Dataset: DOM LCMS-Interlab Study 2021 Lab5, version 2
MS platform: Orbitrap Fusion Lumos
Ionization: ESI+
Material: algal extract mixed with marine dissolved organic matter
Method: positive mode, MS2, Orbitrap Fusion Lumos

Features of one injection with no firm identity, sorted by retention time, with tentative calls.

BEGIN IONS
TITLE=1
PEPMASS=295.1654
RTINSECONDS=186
295.1653 100 C15H23N2O4+ (precursor)
138.0909 53 C8H12NO+
250.1433 43 C14H20NO3+ (CH3NO lost)
277.1183 32
277.1546 20 C15H21N2O3+ (H2O lost)
249.1237 20 C13H17N2O3+ (C2H6O lost)
263.1023 19
176.0562 17
189.0905 16 C12H13O2+
277.2268 14
120.0441 13 C7H6NO+
161.0956 12 C11H13O+
231.1010 12 C14H15O3+ (CH8N2O lost)
278.1019 12
278.2109 11
235.1078 11 C12H15N2O3+ (C3H8O lost)
263.1383 11 C14H19N2O3+ (CH4O lost)
203.1062 11 C13H15O2+ (C2H8N2O2 lost)
278.1379 10 C15H20NO4+ (NH3 lost)
124.0753 10 C7H10NO+
139.0750 10 C8H11O2+
203.0696 9 C12H11O3+ (C3H12N2O lost)
93.0695 9 C7H9+
133.1008 9 C10H13+
161.0592 9 C10H9O2+
232.0962 9 C13H14NO3+ (C2H9NO lost)
245.1280 9 C14H17N2O2+ (CH6O2 lost)
105.0695 8 C8H9+
END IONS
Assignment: Best ion formula, uncertain: C15H23N2O4+. Estimated probability 0.77.

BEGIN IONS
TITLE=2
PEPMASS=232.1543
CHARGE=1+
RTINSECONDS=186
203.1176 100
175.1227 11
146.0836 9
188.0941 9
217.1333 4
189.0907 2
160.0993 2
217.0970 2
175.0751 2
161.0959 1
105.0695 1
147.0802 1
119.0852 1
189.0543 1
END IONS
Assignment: Ion formula C11H22NO4+; adduct and structure open. A better scan would help confirm this. Much of the strong signal is not assigned to this ion.

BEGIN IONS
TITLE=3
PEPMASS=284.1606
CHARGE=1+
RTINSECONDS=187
284.1612 100 C13H22N3O4+ (precursor)
266.1500 20 C13H20N3O3+ (H2O lost)
266.1024 16
170.0921 12 C7H12N3O2+
206.0809 8 C11H12NO3+ (C2H10N2O lost)
220.0966 7 C12H14NO3+ (CH8N2O lost)
248.0934 7
194.0493 6
238.1070 6 C12H16NO4+ (CH6N2 lost)
60.0555 5
224.0912 5 C11H14NO4+ (C2H8N2 lost)
162.0911 5 C10H12NO+
266.1746 5
224.1643 5
266.1376 5
248.1394 4 C13H18N3O2+ (2 H2O lost)
238.1435 4
178.0858 4 C10H12NO2+
252.0861 4
224.1278 4 C12H18NO3+ (CH4N2O lost)
156.0766 4 C6H10N3O2+
111.0801 3 C7H11O+
248.1278 3
206.1174 3 C12H16NO2+ (CH6N2O2 lost)
107.0854 3 C8H11+
174.0910 3 C11H12NO+
110.0598 3 C6H8NO+
240.1342 3 C11H18N3O3+ (C2H4O lost)
END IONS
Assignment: Best ion formula, uncertain: C13H22N3O4+. This ion alone may not settle the call. Estimated probability 0.77.

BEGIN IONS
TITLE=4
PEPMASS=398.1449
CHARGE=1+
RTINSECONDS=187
398.1443 100 C18H24NO9+ (precursor)
363.1074 55 C18H19O8+ (H2O + NH3 lost)
380.1341 54 C18H22NO8+ (H2O lost)
381.1185 44
363.1437 37
161.0443 32 C6H9O5+
362.1237 31 C18H20NO7+ (2 H2O lost)
317.1020 31 C17H17O6+ (CH7NO3 lost)
335.1122 31 C17H19O7+ (CH5NO2 lost)
345.1332 29
381.1546 27
380.1699 25
334.1292 24
345.0967 21 C18H17O7+ (2 H2O + NH3 lost)
338.1234 21 C16H20NO7+ (C2H4O2 lost)
352.1388 20 C17H22NO7+ (CH2O2 lost)
320.1132 17 C16H18NO6+ (C2H6O3 lost)
366.1180 17 C17H20NO8+ (CH4O lost)
380.0978 16
302.1023 15 C16H16NO5+ (C2H8O4 lost)
348.1082 15
273.1118 14 C16H17O4+
289.1068 14 C16H17O5+
317.1385 14
362.1609 14
299.1280 13
271.0957 13 C16H15O4+
316.1185 12
END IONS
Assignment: Best ion formula, uncertain: C18H24NO9+. Estimated probability 0.89.

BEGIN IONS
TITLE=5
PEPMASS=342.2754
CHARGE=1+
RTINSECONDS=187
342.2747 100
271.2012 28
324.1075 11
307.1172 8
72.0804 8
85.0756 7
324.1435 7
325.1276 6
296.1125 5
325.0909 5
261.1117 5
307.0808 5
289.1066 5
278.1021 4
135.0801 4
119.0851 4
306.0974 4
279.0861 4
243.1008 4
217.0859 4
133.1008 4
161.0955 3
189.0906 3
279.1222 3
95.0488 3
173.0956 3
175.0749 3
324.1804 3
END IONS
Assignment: By mass alone: 135.0801 C9H11O+, 133.1008 C10H13+, 119.0851 C9H11+, 95.0488 C6H7O+, 85.0756 C4H9N2+, 72.0804 C4H10N+.

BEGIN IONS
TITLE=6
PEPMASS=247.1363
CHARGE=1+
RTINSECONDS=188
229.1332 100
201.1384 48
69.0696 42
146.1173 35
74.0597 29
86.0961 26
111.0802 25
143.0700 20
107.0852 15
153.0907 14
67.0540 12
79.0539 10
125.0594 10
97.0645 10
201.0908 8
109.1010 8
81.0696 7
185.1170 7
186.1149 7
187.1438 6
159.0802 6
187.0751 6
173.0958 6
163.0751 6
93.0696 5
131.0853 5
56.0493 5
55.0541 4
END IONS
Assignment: By mass alone: 143.0700 C7H11O3+, 111.0802 C7H11O+, 109.1010 C8H13+, 97.0645 C6H9O+, 81.0696 C6H9+, 74.0597 C3H8NO+, 69.0696 C5H9+, 67.0540 C5H7+.

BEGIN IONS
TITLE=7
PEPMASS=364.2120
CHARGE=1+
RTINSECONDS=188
364.2117 100 C20H30NO5+ (precursor)
332.1854 26 C19H26NO4+ (CH4O lost)
124.1118 3 C8H14N+
314.1745 2 C19H24NO3+ (CH6O2 lost)
346.1299 2
346.1656 2
346.2012 2 C20H28NO4+ (H2O lost)
347.1595 1
347.1233 1
258.1122 1
318.1342 1
346.0924 1
318.0979 1
83.0488 1
124.0754 1
318.2063 1
213.0908 1
286.1070 1
201.0911 1
272.1274 1
328.1544 1
110.0596 1
276.1228 1
260.2007 1
318.1694 1
302.2108 1
286.1795 1
95.0489 1
END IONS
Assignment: C20H30NO5+; most likely C20H29NO5 as [M+H]+. No structure assigned. Estimated probability 0.82.

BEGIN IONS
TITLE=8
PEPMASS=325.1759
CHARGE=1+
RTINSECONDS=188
325.1752 100 C16H25N2O5+ (precursor)
251.1387 29 C13H19N2O3+ (C3H6O2 lost)
266.1621 21 C14H22N2O3+•
310.1518 18 C15H22N2O5+•
295.1284 3 C14H19N2O5+ (C2H6 lost)
171.0888 2
307.1286 2
279.1339 1 C14H19N2O4+ (C2H6O lost)
197.0919 1 C9H13N2O3+
182.1173 1
234.1120 1
265.1546 1
308.1122 1
203.1176 1
235.1438 1
124.0754 1
307.1650 1
293.1129 1
247.1438 1
233.1283 1
262.1071 1
172.0965 1
223.1440 1
218.1173 1
191.0812 1
138.0548 1
END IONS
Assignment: C16H25N2O5+; most likely C16H24N2O5 as [M+H]+. No structure assigned. A better scan would help confirm this. Estimated probability 0.80.
Ranked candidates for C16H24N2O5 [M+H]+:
- 12% COC1=C(NC2=CCCCC2)CC(O)(CO)CC1=NCC(=O)O (in silico)
- 88% not listed

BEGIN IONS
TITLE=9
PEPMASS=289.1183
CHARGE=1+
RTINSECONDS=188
99.0436 100 C5H7O2+
272.1637 6
272.1102 6
231.0676 5
258.1316 5
272.1274 5
71.0488 3
244.1325 3
230.1169 3
272.0912 3
244.0960 2
85.0279 2
145.1009 2
158.1167 2
216.1007 2
262.1061 2
121.0644 2
273.1235 2
202.0854 2
173.0956 2
234.0748 2
230.0807 2
230.1528 1
246.1476 1
258.1114 1
123.1164 1
83.0488 1
138.0546 1
END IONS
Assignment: Best ion formula, uncertain: C15H17N2O4+. Possibly formed in the source. Estimated probability 0.54.

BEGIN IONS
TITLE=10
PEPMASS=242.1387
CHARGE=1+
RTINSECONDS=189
122.0961 100 C8H12N+
182.0809 77 C9H12NO3+ (C3H8O lost)
182.1172 66 C10H16NO2+ (C2H4O2 lost)
70.0648 41 C4H8N+
242.1383 41 C12H20NO4+ (precursor)
100.0754 31 C5H10NO+
136.0754 20 C8H10NO+
95.0852 17 C7H11+
150.0911 14 C9H12NO+ (C3H8O3 lost)
138.0911 14 C8H12NO+
224.0914 13
168.0653 13 C8H10NO3+ (C4H10O lost)
138.1275 12 C9H16N+
88.0390 10 C3H6NO2+
80.0492 8 C5H6N+
140.0703 8 C7H10NO2+
164.0703 8 C9H10NO2+ (C3H10O2 lost)
108.0805 7 C7H10N+
163.0751 7 C10H11O2+ (C2H9NO2 lost)
93.0696 7 C7H9+
168.1017 6 C9H14NO2+ (C3H6O2 lost)
122.0598 6 C7H8NO+
196.0965 6 C10H14NO3+ (C2H6O lost)
105.0696 5 C8H9+
154.0861 5 C8H12NO2+ (C4H8O2 lost)
126.0547 5 C6H8NO2+
179.0699 5 C10H11O3+ (C2H9NO lost)
224.1641 5
END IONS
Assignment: Tentatively C=C(C)C1CNC(C(=O)OC)C1CC(=O)OC (C12H19NO4, [M+H]+). Estimated probability 0.55.
Ranked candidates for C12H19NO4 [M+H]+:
- 55% C=C(C)C1CNC(C(=O)OC)C1CC(=O)OC
- 45% not listed

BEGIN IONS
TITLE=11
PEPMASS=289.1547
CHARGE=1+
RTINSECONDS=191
257.1282 100 C15H17N2O2+ (CH4O lost)
289.1546 27 C16H21N2O3+ (precursor)
229.1333 16 C14H17N2O+ (C2H4O2 lost)
271.1075 15
176.0915 5
242.1047 5
214.1098 5
86.0961 4 C5H12N+
243.1011 3
201.0907 2
144.0652 2
215.1063 2
173.0958 2
116.0703 2
243.1131 2
197.0959 1
229.0856 1
145.1009 1
84.0441 1
187.1113 1
229.0971 1
272.0919 1
187.0751 1
243.1375 1
245.1284 1
271.1442 1
143.0853 1
157.1008 1
END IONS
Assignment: Tentatively COC(=O)c1ccc(C)cc1C1=NC(C)(C(C)C)C(=O)N1 (C16H20N2O3, [M+H]+). Estimated probability 0.61.
Ranked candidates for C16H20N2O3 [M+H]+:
- 61% COC(=O)c1ccc(C)cc1C1=NC(C)(C(C)C)C(=O)N1
- 16% Imazamethabenz methyl (meta), COC(=O)c1cc(C)ccc1C1=NC(C)(C(C)C)C(=O)N1
- 6% Rollipyrrole, C=CC1=C(C)C(=O)NC1(C=C1NC(=O)C(CC)=C1C)OC
- 4% CCC1=C(C)C(=O)NC1=Cc1[nH]c(C)c(C(=O)OC)c1C
- 13% not listed

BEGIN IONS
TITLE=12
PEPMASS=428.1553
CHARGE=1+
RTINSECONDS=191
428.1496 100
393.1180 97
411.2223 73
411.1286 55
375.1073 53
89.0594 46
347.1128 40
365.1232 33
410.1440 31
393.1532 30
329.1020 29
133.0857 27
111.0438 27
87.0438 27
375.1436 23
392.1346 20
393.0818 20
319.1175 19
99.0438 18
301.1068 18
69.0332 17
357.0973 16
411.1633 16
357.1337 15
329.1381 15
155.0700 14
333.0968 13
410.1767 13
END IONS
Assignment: Precursor loses NH3 to 411.1286, H2O to 410.1440, H2O + NH3 to 393.1180. By mass alone: 155.0700 C8H11O3+, 133.0857 C6H13O3+, 111.0438 C6H7O2+, 99.0438 C5H7O2+, 89.0594 C4H9O2+, 87.0438 C4H7O2+, 69.0332 C4H5O+.

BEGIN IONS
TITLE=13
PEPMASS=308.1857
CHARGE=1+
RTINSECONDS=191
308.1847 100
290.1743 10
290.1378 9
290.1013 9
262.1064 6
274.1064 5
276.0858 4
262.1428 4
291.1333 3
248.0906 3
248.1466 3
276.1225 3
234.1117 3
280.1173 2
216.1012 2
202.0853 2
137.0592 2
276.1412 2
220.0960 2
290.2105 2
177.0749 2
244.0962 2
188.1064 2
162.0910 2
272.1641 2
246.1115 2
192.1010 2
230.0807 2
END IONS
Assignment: Best ion formula, uncertain: C17H26NO4+. The call may need more than this one scan.

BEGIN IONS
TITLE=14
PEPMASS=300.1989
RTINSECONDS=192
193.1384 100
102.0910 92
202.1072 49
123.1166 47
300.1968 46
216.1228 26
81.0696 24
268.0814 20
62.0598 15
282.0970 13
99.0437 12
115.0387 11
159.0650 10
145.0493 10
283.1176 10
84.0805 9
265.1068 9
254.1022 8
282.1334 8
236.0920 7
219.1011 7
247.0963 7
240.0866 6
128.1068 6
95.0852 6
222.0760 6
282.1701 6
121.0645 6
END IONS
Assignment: By mass alone: 128.1068 C7H14NO+, 123.1166 C9H15+, 102.0910 C5H12NO+, 99.0437 C5H7O2+, 95.0852 C7H11+, 84.0805 C5H10N+, 81.0696 C6H9+, 62.0598 C2H8NO+.

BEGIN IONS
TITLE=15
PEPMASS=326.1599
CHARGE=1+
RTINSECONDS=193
269.1198 100
133.1009 57 C10H13+
61.0104 51
75.0260 44
161.0958 36 C11H13O+
179.1063 33 C11H15O2+
119.0852 32 C9H11+
209.0984 32
221.1169 29 C13H17O3+
227.1084 27
283.1326 25
283.0961 24
255.1013 23 C16H15O3+ (H9NO3 lost)
91.0539 23 C7H7+
311.1274 23
151.1115 19 C10H15O+
109.0645 19 C7H9O+
105.0696 18 C8H9+
93.0696 18 C7H9+
97.0644 18 C6H9O+
285.1513 17
81.0696 17 C6H9+
107.0852 17 C8H11+
203.1062 17 C13H15O2+
135.0801 16 C9H11O+
185.0957 15 C13H13O+
95.0488 15 C6H7O+
201.0905 15 C13H13O2+
END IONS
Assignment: Best ion formula, uncertain: C16H24NO6+. A better scan would help confirm this. Estimated probability 0.89.

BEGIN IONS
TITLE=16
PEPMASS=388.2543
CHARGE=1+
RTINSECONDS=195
89.0593 100 C4H9O2+ (piece *CCOCCO)
372.2305 58
133.0855 58 C6H13O3+ (piece *CCOCCOCCO)
134.0889 31
90.0627 30
177.1116 16 C8H17O4+ (piece *CCOCCOCCOCCO)
178.1151 15
112.0865 14
284.1780 4
86.0960 4
87.0436 4
328.2037 4
222.1415 3
355.1021 3
371.1198 3
343.1174 3
250.0833 3
95.0601 2
221.1377 2
337.0914 2
329.1021 2
297.1119 2
354.1271 2
255.1009 2
182.0210 2
327.1066 2
83.0488 2
283.0950 2
END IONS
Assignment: [M+NH4]+ of C16H34O9, probably Octaethylene glycol, OCCOCCOCCOCCOCCOCCOCCOCCO. Class: Organooxygen compounds. Estimated probability 0.77.
Ranked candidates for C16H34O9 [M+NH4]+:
- 77% Octaethylene glycol, OCCOCCOCCOCCOCCOCCOCCOCCO
- 23% not listed

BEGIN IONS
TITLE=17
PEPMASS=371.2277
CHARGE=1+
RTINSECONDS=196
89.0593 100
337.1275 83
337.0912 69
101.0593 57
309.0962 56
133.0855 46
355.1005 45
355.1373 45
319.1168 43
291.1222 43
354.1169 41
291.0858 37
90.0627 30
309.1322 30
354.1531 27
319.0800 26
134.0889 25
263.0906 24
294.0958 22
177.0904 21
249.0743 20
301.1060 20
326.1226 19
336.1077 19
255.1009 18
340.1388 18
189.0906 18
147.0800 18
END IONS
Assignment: By mass alone: 133.0855 C6H13O3+, 101.0593 C5H9O2+, 89.0593 C4H9O2+.

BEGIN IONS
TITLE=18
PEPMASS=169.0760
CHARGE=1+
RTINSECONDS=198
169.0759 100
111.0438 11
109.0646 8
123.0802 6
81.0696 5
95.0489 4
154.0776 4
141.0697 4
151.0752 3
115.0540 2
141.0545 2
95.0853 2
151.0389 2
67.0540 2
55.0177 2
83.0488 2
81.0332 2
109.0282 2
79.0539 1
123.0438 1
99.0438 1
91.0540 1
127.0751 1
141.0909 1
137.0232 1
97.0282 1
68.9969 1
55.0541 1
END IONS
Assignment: Best ion formula, uncertain: C11H9N2+. The call may need more than this one scan.

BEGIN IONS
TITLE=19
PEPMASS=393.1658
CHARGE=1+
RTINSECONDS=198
393.1656 100 C19H25N2O7+ (precursor)
375.1541 27 C19H23N2O6+ (H2O lost)
375.1170 16
333.1442 12 C17H21N2O5+ (C2H4O2 lost)
95.0852 12 C7H11+
361.1395 12 C18H21N2O6+ (CH4O lost)
347.1132 9
72.0805 9 C4H10N+
329.1024 8
301.1069 8 C17H17O5+ (C2H8N2O2 lost)
315.1337 7 C17H19N2O4+ (C2H6O3 lost)
357.1072 7
283.0962 7 C17H15O4+
347.1594 7 C18H23N2O5+ (CH2O2 lost)
213.0906 7 C14H13O2+
255.1014 6 C16H15O3+
119.0852 6 C9H11+
259.0963 6 C15H15O4+
229.0859 5 C14H13O3+
376.1402 5
201.0906 5 C13H13O2+
361.1013 5
227.0697 5 C14H11O3+
215.1064 5 C14H15O2+
239.1061 5 C16H15O2+
225.0906 5 C15H13O2+
199.0751 5 C13H11O2+
257.1168 5 C16H17O3+
END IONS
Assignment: Best ion formula, uncertain: C19H25N2O7+. A better scan would help confirm this. Estimated probability 0.80.
